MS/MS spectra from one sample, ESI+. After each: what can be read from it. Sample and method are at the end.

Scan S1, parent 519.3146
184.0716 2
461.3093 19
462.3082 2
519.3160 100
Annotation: Ion formula probably C24H48NaO10+. This scan alone may not settle the call. Observed at 355 s.

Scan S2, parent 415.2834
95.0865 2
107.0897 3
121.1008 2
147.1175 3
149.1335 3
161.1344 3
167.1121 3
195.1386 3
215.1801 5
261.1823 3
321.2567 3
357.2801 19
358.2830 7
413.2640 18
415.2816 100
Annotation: Small ions: 161.1344 C12H17+, 149.1335 C11H17+, 95.0865 C7H11+. No formula scored well. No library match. Observed at 362 s.

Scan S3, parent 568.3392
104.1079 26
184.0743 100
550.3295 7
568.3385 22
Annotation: Probably LPC 22:6, C30H50NO7P, as [M+H]+. Observed at 380 s.
Fragment ions: 104.1079 C5H14NO+; 184.0743 C5H15NO4P+; 568.3385 C30H51NO7P+ (precursor)

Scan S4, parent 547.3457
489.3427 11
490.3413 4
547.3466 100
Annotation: Ion C26H52NaO10+, likely [M+Na]+ of C26H52O10; structure open. Observed at 399 s.
Structure candidates for C26H52O10 [M+Na]+, most likely first: CCCCCCCCCCOCCOCCOCCOCCOCCOCCOCCOCC(=O)O: 46%; not listed: 54%
Fragment ions: 489.3427 C24H50NaO8+; 547.3466 C26H52NaO10+ (precursor)

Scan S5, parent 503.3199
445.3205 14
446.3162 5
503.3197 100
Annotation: Ion formula probably C24H48NaO9+. Observed at 400 s.
Structure candidates for C24H48O9 [M+Na]+, most likely first: CCCCCCCCCCOCCOCCOCCOCCOCCOCCOCC(=O)O: 43%; not listed: 57%

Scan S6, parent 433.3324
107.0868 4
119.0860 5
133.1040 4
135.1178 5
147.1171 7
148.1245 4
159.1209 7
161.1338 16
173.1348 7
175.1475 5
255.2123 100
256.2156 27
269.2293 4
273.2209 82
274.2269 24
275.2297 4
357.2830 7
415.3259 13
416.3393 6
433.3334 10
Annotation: [M+H]+ of C27H44O4; a weak lead is Barbourgenin, CC1C2C(CC3C4CCC5CC(O)CCC5(C)C4CCC32C)OC12CCC(CO)CO2 or something close to it. Observed at 426 s.

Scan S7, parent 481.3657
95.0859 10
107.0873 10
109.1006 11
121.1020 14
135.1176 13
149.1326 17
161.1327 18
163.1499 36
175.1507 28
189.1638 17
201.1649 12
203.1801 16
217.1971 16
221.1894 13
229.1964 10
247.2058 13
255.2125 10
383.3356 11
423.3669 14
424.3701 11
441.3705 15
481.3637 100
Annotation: Small ions: 163.1499 C12H19+, 121.1020 C9H13+, 107.0873 C8H11+. Tentative formulas, best first: C30H50NaO3+ (score 0.12, explains 95%). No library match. Observed at 438 s.

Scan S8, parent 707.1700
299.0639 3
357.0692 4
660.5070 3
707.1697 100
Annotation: Likely siloxane background ion. This scan alone may not settle the call. Observed at 575 s.

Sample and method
Organism or sample type: Mus musculus
Mass spectrometer: maXis
Study design: Mice expressing Cre in ChAT or TH neurons were given DREADD stimulation or control injections, and fecal pellets (before and after injection) and cecal content were profiled by metabolomics. The design compares activated versus control mice, across time and gut site.
Preparation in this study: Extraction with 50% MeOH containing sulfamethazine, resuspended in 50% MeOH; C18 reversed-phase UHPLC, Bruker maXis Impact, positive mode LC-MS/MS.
Sample: method: C18 UHPLC maXis positive; genotype: TH-Cre; time: post-injection day 1; extract: 50% methanol; material: fecal pellet; latitude and longitude as deposited: 34.15 N, 118.14 W; treatment: control (no stimulation)
Project: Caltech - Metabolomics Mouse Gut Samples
Keywords: mouse, fecal, cecum
